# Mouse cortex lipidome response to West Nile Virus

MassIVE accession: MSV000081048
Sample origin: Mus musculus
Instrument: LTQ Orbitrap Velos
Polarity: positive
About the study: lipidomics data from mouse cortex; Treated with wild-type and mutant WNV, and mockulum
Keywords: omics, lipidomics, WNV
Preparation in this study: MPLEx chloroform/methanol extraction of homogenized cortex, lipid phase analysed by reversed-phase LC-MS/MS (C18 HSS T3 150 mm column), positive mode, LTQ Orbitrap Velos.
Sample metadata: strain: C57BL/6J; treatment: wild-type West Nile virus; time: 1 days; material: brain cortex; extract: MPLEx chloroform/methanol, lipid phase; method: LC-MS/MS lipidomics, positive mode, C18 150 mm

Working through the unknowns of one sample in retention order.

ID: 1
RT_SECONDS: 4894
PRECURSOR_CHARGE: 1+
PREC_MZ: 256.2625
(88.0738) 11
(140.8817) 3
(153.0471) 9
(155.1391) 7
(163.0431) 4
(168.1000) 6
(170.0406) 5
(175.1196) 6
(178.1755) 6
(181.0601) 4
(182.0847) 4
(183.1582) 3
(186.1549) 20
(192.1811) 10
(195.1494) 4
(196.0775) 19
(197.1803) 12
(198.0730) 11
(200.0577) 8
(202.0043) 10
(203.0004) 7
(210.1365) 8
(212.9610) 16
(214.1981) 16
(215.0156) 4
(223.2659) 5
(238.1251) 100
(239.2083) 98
Ion formula probably C16H34NO+. Much of the strong signal is not assigned to this ion.

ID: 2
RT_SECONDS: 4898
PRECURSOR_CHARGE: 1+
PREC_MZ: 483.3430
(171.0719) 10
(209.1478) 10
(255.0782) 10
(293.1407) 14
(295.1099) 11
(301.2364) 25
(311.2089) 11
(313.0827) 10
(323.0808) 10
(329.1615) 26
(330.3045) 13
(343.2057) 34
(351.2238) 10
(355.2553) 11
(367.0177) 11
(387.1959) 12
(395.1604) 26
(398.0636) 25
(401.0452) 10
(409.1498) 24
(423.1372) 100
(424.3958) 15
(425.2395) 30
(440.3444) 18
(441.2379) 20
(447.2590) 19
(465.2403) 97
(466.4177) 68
Ion formula probably C29H48NaO4+. Another ion of the same compound would help confirm this.

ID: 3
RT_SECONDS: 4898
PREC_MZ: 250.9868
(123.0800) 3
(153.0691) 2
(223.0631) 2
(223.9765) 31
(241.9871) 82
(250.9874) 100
Likely inorganic or metal-containing ion. (p = 0.80)

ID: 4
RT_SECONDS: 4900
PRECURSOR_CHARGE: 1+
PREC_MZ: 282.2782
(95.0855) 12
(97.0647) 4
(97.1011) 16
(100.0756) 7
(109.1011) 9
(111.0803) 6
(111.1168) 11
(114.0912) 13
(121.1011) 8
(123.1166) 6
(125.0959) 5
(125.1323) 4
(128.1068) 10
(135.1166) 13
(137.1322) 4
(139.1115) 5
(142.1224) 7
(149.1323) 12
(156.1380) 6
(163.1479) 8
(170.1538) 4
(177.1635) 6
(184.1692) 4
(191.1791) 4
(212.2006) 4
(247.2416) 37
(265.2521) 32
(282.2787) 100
A weak lead: FA 18:1 amide, C18H35NO, [M+H]+. (p = 0.51).
Peaks: 282.2787: precursor | 265.2521: C18H33O+ | 247.2416: C18H31+ | 212.2006: C13H26NO+ | 184.1692: C11H22NO+ | 170.1538: C10H20NO+ | 156.1380: C9H18NO+ | 149.1323: C11H17+ | 142.1224: C8H16NO+ | 139.1115: C9H15O+ | 137.1322: C10H17+ | 135.1166: C10H15+ | 128.1068: C7H14NO+ | 125.1323: C9H17+ | 125.0959: C8H13O+ | 123.1166: C9H15+ | 121.1011: C9H13+ | 114.0912: C6H12NO+ | 111.1168: C8H15+ | 111.0803: C7H11O+ | 109.1011: C8H13+ | 100.0756: C5H10NO+ | 97.1011: C7H13+ | 97.0647: C6H9O+ | 95.0855: C7H11+

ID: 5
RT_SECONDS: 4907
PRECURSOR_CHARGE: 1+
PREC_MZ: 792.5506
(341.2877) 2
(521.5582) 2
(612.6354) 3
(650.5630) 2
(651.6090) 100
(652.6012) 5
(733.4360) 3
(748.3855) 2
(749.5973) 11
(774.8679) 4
Ion formula probably C45H79NO8P+. Much of the strong signal is not assigned to this ion.

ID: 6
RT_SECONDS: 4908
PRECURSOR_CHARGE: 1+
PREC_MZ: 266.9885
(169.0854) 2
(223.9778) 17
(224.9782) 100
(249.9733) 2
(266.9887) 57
Likely inorganic or metal-containing ion. (p = 0.80)

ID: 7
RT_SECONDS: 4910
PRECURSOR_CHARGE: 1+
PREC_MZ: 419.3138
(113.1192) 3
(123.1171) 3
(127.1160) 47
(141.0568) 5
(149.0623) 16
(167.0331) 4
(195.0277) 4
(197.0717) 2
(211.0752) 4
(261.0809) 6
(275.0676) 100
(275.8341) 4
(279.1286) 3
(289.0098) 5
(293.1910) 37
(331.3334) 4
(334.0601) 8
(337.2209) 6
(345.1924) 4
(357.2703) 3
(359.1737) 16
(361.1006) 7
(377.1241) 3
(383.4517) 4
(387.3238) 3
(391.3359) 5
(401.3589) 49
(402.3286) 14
Ion formula probably C26H43O4+. Much of the strong signal is not assigned to this ion.

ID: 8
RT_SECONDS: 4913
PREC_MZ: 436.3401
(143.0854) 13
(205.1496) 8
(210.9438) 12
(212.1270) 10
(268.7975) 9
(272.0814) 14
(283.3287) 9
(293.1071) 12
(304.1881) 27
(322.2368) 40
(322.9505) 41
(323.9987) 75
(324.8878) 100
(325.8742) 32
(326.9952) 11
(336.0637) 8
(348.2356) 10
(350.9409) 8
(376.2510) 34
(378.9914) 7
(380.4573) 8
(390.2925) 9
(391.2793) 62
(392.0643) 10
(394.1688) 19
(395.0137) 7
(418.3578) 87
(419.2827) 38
Ion formula probably C26H46NO4+. Much of the strong signal is not assigned to this ion.

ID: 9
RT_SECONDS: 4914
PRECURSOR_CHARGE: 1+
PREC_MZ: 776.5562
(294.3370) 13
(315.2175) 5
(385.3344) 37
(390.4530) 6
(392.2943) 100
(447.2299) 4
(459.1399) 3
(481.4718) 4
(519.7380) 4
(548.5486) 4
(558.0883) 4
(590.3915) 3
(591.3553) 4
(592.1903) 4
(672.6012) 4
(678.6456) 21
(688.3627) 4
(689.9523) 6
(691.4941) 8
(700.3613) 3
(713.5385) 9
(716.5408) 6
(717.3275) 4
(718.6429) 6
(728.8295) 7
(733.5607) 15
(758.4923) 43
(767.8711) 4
Ion formula probably C45H79NO7P+. Class: Glycerophospholipids. (p = 0.78).
Peaks: 392.2943: C27H38NO+ | 385.3344: C26H43NO+•

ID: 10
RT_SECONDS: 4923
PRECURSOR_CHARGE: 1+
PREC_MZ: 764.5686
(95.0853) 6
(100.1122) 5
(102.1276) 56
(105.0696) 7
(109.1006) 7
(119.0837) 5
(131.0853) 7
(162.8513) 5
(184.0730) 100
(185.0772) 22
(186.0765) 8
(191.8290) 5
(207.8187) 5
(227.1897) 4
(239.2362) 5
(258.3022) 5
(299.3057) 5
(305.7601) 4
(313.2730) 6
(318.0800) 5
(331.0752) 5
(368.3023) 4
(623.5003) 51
By mass alone: 131.0853 C10H11+, 109.1006 C8H13+, 105.0696 C8H9+, 102.1276 C6H16N+, 100.1122 C6H14N+, 95.0853 C7H11+.

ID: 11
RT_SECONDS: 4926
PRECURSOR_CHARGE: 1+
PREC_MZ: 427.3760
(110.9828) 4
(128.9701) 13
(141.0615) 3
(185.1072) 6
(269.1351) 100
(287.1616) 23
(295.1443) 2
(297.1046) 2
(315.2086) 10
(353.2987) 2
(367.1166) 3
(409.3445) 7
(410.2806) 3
Ion formula C26H51O4+; adduct and structure open. A better scan would help confirm this. Much of the strong signal is not assigned to this ion.

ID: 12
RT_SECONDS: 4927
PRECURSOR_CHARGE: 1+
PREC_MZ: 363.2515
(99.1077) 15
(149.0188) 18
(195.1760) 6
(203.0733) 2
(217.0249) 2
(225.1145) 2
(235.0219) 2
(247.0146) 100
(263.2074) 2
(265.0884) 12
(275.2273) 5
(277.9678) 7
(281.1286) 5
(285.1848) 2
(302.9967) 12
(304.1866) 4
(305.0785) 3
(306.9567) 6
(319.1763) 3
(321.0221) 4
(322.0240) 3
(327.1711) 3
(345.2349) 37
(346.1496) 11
Ion formula probably C22H35O4+. A better scan would help confirm this. Much of the strong signal is not assigned to this ion.

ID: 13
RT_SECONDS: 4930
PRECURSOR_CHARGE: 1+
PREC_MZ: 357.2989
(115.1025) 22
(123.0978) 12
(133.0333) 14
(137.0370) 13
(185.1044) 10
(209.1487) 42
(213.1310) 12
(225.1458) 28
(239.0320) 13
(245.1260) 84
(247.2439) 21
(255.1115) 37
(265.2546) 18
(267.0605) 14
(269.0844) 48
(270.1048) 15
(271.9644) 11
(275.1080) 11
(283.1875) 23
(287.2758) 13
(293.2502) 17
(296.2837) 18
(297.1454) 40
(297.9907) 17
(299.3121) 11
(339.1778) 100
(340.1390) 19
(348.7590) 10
Ion formula probably C21H41O4+. A better scan would help confirm this. Much of the strong signal is not assigned to this ion.

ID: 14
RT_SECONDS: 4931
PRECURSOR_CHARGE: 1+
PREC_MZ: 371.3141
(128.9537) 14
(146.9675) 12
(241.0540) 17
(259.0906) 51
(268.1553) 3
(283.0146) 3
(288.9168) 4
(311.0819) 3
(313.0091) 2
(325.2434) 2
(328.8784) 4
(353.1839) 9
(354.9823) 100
Ion formula C22H43O4+; adduct and structure open. A better scan would help confirm this. Much of the strong signal is not assigned to this ion.

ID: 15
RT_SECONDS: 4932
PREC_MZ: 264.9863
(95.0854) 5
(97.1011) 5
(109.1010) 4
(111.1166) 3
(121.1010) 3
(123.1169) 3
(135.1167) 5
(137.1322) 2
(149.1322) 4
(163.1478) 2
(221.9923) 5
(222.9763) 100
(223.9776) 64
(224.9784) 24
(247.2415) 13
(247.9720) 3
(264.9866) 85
Mass differences fit C2H2O to 222.9763.

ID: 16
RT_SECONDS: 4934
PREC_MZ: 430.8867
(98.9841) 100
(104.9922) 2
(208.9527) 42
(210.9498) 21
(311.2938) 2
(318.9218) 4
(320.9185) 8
Likely inorganic or metal-containing ion. (p = 0.80)

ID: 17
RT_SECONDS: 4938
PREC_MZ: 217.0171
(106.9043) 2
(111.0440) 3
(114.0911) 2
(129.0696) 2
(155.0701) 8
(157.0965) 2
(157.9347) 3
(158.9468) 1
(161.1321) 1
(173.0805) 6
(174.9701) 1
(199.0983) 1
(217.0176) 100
By mass alone: 111.0440 C6H7O2+.

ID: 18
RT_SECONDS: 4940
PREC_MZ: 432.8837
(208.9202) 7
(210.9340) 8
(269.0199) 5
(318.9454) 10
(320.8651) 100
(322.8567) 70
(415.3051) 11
Likely inorganic or metal-containing ion. (p = 0.80)

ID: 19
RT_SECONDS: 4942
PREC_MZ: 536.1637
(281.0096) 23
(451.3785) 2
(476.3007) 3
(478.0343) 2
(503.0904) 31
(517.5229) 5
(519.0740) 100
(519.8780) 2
Likely siloxane background ion. A better scan would help confirm this. (p = 0.93)
